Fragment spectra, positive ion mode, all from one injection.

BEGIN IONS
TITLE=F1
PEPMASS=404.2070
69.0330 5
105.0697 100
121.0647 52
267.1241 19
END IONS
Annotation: [M+H-H2O]+ of C23H27N5O3; best candidate, uncertain: Prazobind, COc1cc2nc(N3CCN(C(=O)C4=CC5C=CC4CC5)CC3)nc(N)c2cc1OC. Retention 573 s.
Peaks: 267.1241 = C15H15N4O+ | 121.0647 = C8H9O+ | 105.0697 = C8H9+ | 69.0330 = C4H5O+
Ranked candidates for C23H27N5O3 [M+H-H2O]+: Prazobind, COc1cc2nc(N3CCN(C(=O)C4=CC5C=CC4CC5)CC3)nc(N)c2cc1OC (0.52) | other (0.48)

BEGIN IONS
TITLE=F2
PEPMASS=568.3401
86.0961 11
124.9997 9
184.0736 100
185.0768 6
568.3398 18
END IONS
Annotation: Probably LPC 22:6, C30H50NO7P, as [M+H]+. Retention 673 s.
Peaks: 568.3398 = C30H51NO7P+ (precursor) | 184.0736 = C5H15NO4P+ | 124.9997 = C2H6O4P+ | 86.0961 = C5H12N+

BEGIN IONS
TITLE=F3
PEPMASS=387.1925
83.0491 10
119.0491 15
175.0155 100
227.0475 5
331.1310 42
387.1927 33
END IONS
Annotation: By mass alone: 83.0491 C5H7O+. Candidate ion formulas, none certain: C19H32O6P+ (100% of fragment height). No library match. Retention 596 s.

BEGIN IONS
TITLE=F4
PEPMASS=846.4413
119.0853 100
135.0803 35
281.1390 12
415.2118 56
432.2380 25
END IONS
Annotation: By mass alone: 135.0803 C9H11O+, 119.0853 C9H11+. Formula: undetermined. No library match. Retention 608 s.

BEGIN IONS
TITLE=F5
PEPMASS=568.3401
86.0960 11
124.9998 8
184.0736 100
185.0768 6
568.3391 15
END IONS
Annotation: Probably LPC 22:6, C30H50NO7P, as [M+H]+. Retention 675 s.
Peaks: 568.3391 = C30H51NO7P+ (precursor) | 184.0736 = C5H15NO4P+ | 124.9998 = C2H6O4P+ | 86.0960 = C5H12N+

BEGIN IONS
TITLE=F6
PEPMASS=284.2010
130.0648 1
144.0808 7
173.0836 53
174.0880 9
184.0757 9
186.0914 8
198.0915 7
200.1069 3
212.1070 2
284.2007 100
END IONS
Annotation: [M+H]+ of C19H25NO; best candidate, uncertain: 3-methyl-2-[(E)-non-2-enyl]-1H-quinolin-4-one, CCCCCCC=CCc1[nH]c2ccccc2c(=O)c1C. Class: Quinolines and derivatives. Retention 657 s.
Peaks: 284.2007 = C19H26NO+ (precursor) | 212.1070 = C14H14NO+ | 200.1069 = C13H14NO+ | 198.0915 = C13H12NO+ | 186.0914 = C12H12NO+ | 184.0757 = C12H10NO+ | 173.0836 = C11H11NO+• | 144.0808 = C10H10N+
Ranked candidates for C19H25NO [M+H]+: 3-methyl-2-[(E)-non-2-enyl]-1H-quinolin-4-one, CCCCCCC=CCc1[nH]c2ccccc2c(=O)c1C (0.62) | 2-methyl-3-[(Z)-non-2-enyl]-1H-quinolin-4-one, CCCCCCC=CCc1c(C)[nH]c2ccccc2c1=O (0.06) | other (0.32)

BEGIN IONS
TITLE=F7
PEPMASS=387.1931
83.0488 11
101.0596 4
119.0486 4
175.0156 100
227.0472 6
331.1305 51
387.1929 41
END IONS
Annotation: Precursor loses C4H8 to 331.1305. Candidate ion formulas, none certain: C19H32O6P+ (100% of fragment height); C24H28NaO3+ (100% of fragment height). Top candidate: [M+H]+ of C19H31O6P. If C19H32O6P+: fragment formulas: 331.1305 C15H24O6P+, 227.0472 C10H12O4P+, 175.0156 C6H8O4P+, 119.0486 C8H7O+, 101.0596 C5H9O2+, 83.0488 C5H7O+. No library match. Retention 597 s.

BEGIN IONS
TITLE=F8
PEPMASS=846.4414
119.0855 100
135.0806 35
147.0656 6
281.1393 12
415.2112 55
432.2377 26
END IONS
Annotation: By mass alone: 135.0806 C9H11O+, 119.0855 C9H11+. Formula: undetermined. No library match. Retention 609 s.

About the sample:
Source: Mus musculus
MS platform: impact II
Preparation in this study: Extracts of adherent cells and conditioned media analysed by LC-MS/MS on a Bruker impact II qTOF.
Time: 0 h post exposure
Dose: MOI 200
Strain: RAW264.7
Treatment: exposed to B. thailandensis
Material: conditioned medium
Study: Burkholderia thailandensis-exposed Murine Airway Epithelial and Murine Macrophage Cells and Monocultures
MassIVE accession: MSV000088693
